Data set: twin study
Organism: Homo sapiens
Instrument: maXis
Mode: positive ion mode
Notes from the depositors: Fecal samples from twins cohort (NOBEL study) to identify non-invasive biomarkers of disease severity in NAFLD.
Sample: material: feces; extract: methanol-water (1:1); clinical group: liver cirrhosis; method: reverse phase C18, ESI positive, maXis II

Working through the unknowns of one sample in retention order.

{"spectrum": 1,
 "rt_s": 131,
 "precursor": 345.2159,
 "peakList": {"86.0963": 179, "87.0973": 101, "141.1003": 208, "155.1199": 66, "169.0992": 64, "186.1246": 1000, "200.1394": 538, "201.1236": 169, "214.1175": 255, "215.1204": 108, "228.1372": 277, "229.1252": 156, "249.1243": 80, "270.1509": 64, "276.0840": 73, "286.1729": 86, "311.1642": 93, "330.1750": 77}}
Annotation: Ion formula probably C20H29N2O3+. Confidence 0.59.
Peaks:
86.0963: C5H12N+
201.1236: C9H17N2O3+
228.1372: C15H18NO+
249.1243: C13H17N2O3+ (loss of C7H12)

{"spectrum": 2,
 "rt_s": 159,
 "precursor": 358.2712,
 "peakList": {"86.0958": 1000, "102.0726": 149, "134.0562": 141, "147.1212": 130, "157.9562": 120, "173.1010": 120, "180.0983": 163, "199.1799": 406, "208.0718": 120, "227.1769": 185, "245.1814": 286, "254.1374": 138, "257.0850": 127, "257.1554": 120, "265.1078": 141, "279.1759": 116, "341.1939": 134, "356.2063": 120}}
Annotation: Ion formula probably C18H36N3O4+. This scan alone may not settle the call. Some main peaks are unassigned, so the spectrum may be mixed.

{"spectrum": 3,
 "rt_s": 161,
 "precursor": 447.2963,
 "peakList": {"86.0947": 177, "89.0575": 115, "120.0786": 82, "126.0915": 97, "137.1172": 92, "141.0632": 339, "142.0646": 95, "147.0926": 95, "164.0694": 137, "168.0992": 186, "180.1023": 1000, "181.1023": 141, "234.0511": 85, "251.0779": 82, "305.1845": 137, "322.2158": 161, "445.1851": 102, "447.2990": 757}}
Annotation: By mass alone: 126.0915 C7H12NO+.

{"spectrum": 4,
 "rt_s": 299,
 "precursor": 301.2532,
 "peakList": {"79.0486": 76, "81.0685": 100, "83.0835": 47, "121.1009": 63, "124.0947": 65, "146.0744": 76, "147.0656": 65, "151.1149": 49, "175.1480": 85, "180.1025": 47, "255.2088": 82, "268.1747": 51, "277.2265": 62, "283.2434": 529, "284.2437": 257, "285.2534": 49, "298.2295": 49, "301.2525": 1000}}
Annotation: Ion formula probably C21H33O+.

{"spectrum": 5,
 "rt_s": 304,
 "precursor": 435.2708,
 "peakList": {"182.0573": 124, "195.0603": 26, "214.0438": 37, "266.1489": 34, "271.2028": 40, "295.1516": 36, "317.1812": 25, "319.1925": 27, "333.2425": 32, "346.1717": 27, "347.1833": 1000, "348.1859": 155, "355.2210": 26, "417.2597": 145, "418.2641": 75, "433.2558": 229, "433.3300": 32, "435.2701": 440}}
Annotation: Ion formula probably C23H40NaO6+. The call may need more than this one scan. Confidence 0.69.
Peaks:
182.0573: C9H10O4+•
347.1833: C18H28NaO5+ (loss of C5H12O)
417.2597: C23H38NaO5+ (loss of H2O)
435.2701: C23H40NaO6+ precursor

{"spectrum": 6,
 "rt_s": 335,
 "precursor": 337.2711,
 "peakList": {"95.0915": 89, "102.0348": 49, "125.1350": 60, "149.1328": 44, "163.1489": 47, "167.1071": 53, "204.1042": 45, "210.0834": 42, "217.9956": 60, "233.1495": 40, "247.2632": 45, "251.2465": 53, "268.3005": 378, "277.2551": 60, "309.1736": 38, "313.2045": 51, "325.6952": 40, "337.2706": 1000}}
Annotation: Ion formula probably C21H37O3+. This scan alone may not settle the call.

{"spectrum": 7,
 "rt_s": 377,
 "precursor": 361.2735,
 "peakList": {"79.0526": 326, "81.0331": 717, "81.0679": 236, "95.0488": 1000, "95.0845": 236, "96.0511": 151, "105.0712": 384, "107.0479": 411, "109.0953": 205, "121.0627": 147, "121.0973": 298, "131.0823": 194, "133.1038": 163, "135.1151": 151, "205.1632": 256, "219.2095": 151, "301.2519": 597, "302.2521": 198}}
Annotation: Ion formula probably C23H37O3+. This ion alone may not settle the call.

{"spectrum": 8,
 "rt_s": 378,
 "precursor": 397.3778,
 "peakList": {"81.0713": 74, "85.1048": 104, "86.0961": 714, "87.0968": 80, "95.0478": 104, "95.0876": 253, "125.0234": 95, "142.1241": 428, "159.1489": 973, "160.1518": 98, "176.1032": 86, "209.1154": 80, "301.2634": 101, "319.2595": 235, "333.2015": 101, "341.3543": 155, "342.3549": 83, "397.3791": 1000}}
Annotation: Ion formula probably C24H49N2O2+. Confidence 0.58.
Peaks:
86.0961: C5H12N+
159.1489: C8H19N2O+
397.3791: C24H49N2O2+ precursor
Possible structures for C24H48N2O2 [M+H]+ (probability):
N-[(2S)-1-amino-4-methyl-1-oxopentan-2-yl]octadecanamide, CCCCCCCCCCCCCCCCCC(=O)NC(CC(C)C)C(N)=O: 0.20
other: 0.80

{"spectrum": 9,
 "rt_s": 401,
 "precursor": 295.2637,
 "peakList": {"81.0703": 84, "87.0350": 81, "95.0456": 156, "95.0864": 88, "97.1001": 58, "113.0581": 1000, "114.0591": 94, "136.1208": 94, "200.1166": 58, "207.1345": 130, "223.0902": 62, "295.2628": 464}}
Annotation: Ion formula C19H35O2+; adduct and structure open. This ion alone may not settle the call. Some main peaks are unassigned, so the spectrum may be mixed.

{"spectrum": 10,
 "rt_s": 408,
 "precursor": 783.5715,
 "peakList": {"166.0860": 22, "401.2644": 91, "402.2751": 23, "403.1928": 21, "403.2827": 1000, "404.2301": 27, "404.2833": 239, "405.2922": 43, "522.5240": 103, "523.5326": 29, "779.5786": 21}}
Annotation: Ion formula probably C48H79O8+. This scan alone may not settle the call. Confidence 0.68.
Peaks:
403.2827: C25H39O4+

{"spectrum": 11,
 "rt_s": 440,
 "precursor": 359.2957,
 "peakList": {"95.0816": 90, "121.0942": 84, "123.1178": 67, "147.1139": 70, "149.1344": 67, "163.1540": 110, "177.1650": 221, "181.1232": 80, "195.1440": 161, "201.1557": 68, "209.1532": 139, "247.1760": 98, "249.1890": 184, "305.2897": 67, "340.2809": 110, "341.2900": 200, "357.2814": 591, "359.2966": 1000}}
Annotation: By mass alone: 163.1540 C6H19N4O+.

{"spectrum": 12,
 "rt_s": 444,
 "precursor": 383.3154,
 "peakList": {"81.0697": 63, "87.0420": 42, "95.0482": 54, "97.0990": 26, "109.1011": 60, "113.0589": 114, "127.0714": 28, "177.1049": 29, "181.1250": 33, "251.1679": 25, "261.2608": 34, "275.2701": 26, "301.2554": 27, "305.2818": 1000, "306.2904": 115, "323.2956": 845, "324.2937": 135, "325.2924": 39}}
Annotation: [M+H]+ of C23H42O4; a weak lead is [(E)-2-hydroxy-4-oxohenicos-5-enyl] acetate, CCCCCCCCCCCCCCCC=CC(=O)CC(O)COC(C)=O or something close to it. Confidence 0.62.
Peaks:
81.0697: C6H9+
95.0482: C6H7O+
109.1011: C8H13+
113.0589: C6H9O2+
305.2818: C21H37O+ (loss of C2H6O3)
323.2956: C21H39O2+ (loss of C2H4O2)
Possible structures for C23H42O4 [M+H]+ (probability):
[(E)-2-hydroxy-4-oxohenicos-5-enyl] acetate, CCCCCCCCCCCCCCCC=CC(=O)CC(O)COC(C)=O: 0.62
[(2R,3R,4R)-4-hexadecyl-2-methyl-5-oxooxolan-3-yl] acetate, CCCCCCCCCCCCCCCCC1C(=O)OC(C)C1OC(C)=O: 0.04
other: 0.34

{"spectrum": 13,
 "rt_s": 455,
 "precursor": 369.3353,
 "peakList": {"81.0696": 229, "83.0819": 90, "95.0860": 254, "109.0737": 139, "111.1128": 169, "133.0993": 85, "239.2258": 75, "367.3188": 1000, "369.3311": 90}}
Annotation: Ion formula probably C23H45O3+.

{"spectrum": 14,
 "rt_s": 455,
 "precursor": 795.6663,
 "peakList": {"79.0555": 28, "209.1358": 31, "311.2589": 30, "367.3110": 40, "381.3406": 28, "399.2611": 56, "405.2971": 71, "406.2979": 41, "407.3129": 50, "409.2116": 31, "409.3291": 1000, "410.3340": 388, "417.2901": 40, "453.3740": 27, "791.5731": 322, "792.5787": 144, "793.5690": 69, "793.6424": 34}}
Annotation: Ion formula probably C46H92NaO8+. This ion alone may not settle the call. Confidence 0.72.

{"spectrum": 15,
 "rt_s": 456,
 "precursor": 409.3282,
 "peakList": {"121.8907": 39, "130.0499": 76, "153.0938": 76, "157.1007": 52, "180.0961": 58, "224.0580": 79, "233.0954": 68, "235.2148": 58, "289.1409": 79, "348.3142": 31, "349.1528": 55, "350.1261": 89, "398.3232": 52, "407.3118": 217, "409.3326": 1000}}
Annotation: By mass alone: 157.1007 C12H13+, 130.0499 C5H8NO3+.

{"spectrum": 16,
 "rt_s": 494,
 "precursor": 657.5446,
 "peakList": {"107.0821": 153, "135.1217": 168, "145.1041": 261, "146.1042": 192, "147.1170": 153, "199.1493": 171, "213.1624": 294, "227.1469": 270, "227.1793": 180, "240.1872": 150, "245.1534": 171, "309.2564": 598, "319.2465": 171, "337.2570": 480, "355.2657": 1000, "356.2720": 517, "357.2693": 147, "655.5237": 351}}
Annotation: Ion formula probably C42H73O5+.

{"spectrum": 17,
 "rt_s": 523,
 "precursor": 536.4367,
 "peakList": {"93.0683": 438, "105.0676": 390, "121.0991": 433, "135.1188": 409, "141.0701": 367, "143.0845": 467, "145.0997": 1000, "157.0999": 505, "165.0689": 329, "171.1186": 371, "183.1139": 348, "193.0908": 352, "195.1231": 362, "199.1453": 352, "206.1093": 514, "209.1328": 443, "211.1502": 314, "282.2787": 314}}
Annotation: By mass alone: 143.0845 C11H11+, 141.0701 C11H9+.
